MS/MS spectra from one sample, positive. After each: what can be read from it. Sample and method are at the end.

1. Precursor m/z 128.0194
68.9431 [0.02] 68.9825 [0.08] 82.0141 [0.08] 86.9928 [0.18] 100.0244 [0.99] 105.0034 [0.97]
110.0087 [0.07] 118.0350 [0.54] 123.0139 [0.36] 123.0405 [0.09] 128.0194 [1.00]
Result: Reads as magnesium adduct ion (MgC3H6NO3+). Eluted at 14 s.

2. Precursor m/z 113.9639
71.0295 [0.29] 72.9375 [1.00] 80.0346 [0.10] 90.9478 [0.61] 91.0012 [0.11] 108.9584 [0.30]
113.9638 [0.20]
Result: Reads as iron adduct ion (FeC2H4NO+). Eluted at 15 s.

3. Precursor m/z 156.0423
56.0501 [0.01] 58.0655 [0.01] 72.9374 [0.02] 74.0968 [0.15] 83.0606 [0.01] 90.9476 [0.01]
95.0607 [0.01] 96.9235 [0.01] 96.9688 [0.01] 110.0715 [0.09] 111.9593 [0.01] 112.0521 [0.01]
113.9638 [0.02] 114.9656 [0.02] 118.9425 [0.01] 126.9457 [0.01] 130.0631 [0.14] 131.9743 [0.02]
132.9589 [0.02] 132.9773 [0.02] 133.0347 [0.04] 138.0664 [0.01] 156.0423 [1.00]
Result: Best ion formula, uncertain: C3H11NO4P+. The call may need more than this one scan. Eluted at 16 s.

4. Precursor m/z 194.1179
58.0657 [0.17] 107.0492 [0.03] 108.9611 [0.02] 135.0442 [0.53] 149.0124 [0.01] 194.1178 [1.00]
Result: C11H16NO2+; most likely C11H16NO2 as [M]+. No structure assigned. Eluted at 16 s.
Ranked candidates for C11H16NO2 [M]+: (4-carboxyphenyl)methyl-trimethylazanium, C[N+](C)(C)Cc1ccc(C(=O)O)cc1: 0.56; (3-carboxyphenyl)methyl-trimethylazanium, C[N+](C)(C)Cc1cccc(C(=O)O)c1: 0.06; other: 0.38
Assigned peaks: 194.1178 C11H16NO2+ precursor; 135.0442 C8H7O2+; 107.0492 C7H7O+; 58.0657 C3H8N+

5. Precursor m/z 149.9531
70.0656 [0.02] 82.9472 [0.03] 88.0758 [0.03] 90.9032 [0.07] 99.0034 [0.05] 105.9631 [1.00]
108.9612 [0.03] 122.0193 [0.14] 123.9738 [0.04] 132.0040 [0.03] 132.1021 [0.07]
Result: Reads as inorganic or metal-containing ion. This scan alone may not settle the call. Eluted at 19 s.

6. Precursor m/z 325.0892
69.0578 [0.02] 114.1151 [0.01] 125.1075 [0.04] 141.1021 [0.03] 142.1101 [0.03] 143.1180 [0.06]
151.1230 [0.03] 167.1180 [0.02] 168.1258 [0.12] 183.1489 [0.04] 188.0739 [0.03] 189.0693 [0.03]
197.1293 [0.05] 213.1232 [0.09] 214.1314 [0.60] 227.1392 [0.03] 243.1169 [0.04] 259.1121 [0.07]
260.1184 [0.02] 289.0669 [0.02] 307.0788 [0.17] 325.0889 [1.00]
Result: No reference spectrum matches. Formula candidates: C11H21N2O5S2+ 0.65. Top candidate: [M+H]+ of C11H20N2O5S2. Under C11H21N2O5S2+: assigned ions: 307.0788 C11H19N2O4S2+, 259.1121 C11H19N2O3S+, 243.1169 C11H19N2O2S+, 227.1392 C11H19N2O3+, 213.1232 C10H17N2O3+, 197.1293 C10H17N2O2+, 189.0693 C7H13N2O2S+, 188.0739 C8H14NO2S+, 183.1489 C10H19N2O+, 151.1230 C9H15N2+, 143.1180 C7H15N2O+, 141.1021 C7H13N2O+, 125.1075 C7H13N2+. Neutral losses: H2O to 307.0788. Eluted at 23 s.

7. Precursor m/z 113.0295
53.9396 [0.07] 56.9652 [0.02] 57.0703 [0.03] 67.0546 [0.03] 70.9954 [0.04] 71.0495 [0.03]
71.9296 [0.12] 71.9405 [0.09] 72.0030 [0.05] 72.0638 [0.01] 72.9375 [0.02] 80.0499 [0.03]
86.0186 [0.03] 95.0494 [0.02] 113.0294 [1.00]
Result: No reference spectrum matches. No confident formula. Neutral losses: HCN to 86.0186. Small ions: 80.0499 C5H6N+, 67.0546 C5H7+. Eluted at 28 s.

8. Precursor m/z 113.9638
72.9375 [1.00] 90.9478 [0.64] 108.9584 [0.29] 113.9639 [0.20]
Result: Reads as iron adduct ion (FeC2H4NO+). Eluted at 36 s.

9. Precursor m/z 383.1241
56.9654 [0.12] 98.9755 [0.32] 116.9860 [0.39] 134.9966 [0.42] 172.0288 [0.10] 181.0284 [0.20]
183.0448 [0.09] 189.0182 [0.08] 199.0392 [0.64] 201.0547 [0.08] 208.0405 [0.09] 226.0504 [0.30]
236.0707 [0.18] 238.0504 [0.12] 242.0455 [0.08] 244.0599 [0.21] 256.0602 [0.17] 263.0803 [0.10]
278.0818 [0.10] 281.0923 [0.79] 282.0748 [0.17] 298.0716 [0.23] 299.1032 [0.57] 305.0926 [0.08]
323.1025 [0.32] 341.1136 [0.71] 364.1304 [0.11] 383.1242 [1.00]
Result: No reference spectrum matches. No confident formula. Neutral losses: C2H2O to 341.1136, C2H4O2 to 323.1025. Eluted at 38 s.

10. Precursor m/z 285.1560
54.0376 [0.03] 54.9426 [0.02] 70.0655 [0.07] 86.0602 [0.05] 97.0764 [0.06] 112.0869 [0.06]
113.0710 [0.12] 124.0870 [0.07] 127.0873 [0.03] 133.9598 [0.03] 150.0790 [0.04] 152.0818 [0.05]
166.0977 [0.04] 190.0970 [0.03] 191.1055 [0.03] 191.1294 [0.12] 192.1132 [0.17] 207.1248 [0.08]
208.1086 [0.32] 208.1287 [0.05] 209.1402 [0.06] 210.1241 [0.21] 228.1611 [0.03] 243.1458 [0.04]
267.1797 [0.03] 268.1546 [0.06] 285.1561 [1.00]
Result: Best ion formula, uncertain: C12H21N4O4+. Eluted at 39 s.
Assigned peaks: 285.1561 C12H21N4O4+ precursor; 243.1458 C10H19N4O3+; 210.1241 C10H16N3O2+; 209.1402 C10H17N4O+; 208.1287 C7H18N3O4+; 208.1086 C10H14N3O2+; 207.1248 C10H15N4O+; 192.1132 C10H14N3O+; 191.1294 C10H15N4+; 191.1055 C10H13N3O+•; 190.0970 C10H12N3O+; 166.0977 C8H12N3O+; 152.0818 C7H10N3O+; 150.0790 C8H10N2O+•; 127.0873 C6H11N2O+; 124.0870 C6H10N3+; 113.0710 C5H9N2O+; 112.0869 C5H10N3+; 97.0764 C5H9N2+; 86.0602 C4H8NO+; 70.0655 C4H8N+

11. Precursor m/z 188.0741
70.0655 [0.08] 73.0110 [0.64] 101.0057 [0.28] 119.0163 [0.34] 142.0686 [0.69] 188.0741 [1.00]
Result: Tentatively 4-methyl-2-propan-2-yl-5H-1,3-thiazole-4-carboxylic acid, CC(C)C1=NC(C)(C(=O)O)CS1 or a related isomer (C8H13NO2S, [M+H]+). Eluted at 55 s.
Ranked candidates for C8H13NO2S [M+H]+: 4-methyl-2-propan-2-yl-5H-1,3-thiazole-4-carboxylic acid, CC(C)C1=NC(C)(C(=O)O)CS1: 0.30; CCCC1=NC(C)(C(=O)O)CS1 (in silico): 0.03; other: 0.67
Assigned peaks: 188.0741 C8H14NO2S+ precursor; 142.0686 C7H12NS+; 119.0163 C4H7O2S+; 101.0057 C4H5OS+; 73.0110 C3H5S+; 70.0655 C4H8N+

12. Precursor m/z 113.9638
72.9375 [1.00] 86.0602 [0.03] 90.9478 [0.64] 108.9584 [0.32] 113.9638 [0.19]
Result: Reads as iron adduct ion (FeC2H4NO+). Eluted at 70 s.

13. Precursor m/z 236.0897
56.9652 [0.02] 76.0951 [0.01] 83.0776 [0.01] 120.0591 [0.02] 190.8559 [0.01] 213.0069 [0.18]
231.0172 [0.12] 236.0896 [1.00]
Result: The ion is C10H15NNaO4+. Another ion of the same compound would help confirm this. Eluted at 81 s.

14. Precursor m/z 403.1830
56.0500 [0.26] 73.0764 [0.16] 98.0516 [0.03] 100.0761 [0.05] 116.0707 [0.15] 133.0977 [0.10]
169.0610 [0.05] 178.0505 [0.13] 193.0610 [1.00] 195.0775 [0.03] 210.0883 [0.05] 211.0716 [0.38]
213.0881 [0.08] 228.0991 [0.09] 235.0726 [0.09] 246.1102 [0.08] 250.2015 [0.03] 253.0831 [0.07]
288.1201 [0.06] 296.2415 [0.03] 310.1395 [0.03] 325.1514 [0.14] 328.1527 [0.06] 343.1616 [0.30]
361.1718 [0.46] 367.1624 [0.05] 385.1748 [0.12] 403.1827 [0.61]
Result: C16H27N4O8+; most likely C16H26N4O8 as [M+H]+. No structure assigned. Eluted at 82 s.
Ranked candidates: CC(=O)N(O)CCCNC(=O)CC1(O)CC(=O)N(CCCN(O)C(C)=O)C1=O as [M+H]+: 0.30; Schizokinen, CC(=O)N(O)CCCNC(=O)CC(O)(CC(=O)NCCCN(O)C(C)=O)C(=O)O as [M+H-H2O]+: 0.25; other: 0.45
Assigned peaks: 403.1827 C16H27N4O8+ precursor; 367.1624 C16H23N4O6+; 361.1718 C14H25N4O7+; 343.1616 C14H23N4O6+; 325.1514 C14H21N4O5+; 288.1201 C11H18N3O6+; 253.0831 C11H13N2O5+; 228.0991 C9H14N3O4+; 213.0881 C9H13N2O4+; 211.0716 C9H11N2O4+; 210.0883 C9H12N3O3+; 193.0610 C9H9N2O3+; 178.0505 C9H8NO3+; 169.0610 C7H9N2O3+; 133.0977 C5H13N2O2+; 116.0707 C5H10NO2+; 100.0761 C5H10NO+; 73.0764 C3H9N2+; 56.0500 C3H6N+

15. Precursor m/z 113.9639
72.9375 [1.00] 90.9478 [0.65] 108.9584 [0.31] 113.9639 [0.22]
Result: Reads as iron adduct ion (FeC2H4NO+). Eluted at 94 s.

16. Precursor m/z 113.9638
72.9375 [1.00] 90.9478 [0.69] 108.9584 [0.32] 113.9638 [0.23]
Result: Reads as iron adduct ion (FeC2H4NO+). Eluted at 114 s.

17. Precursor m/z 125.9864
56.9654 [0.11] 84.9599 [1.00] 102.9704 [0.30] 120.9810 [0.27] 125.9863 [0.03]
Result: Reads as calcium adduct ion (CaC3H4NO2+). Eluted at 141 s.

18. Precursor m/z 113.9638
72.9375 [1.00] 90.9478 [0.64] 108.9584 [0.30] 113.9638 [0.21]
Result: Reads as iron adduct ion (FeC2H4NO+). Eluted at 143 s.

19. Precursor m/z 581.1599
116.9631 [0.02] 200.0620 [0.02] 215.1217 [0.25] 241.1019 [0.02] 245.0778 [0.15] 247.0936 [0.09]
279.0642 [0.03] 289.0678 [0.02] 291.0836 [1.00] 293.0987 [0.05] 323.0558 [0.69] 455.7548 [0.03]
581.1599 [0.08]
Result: The ion at 291.0836 would be the monomer if this is a proton-bound dimer. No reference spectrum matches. Formula candidates: C29H29N2O9S+ 0.30. Eluted at 143 s.

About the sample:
Acquired on: Q Exactive
Run type: standard
Data set: Cheese culture extracts 20190516
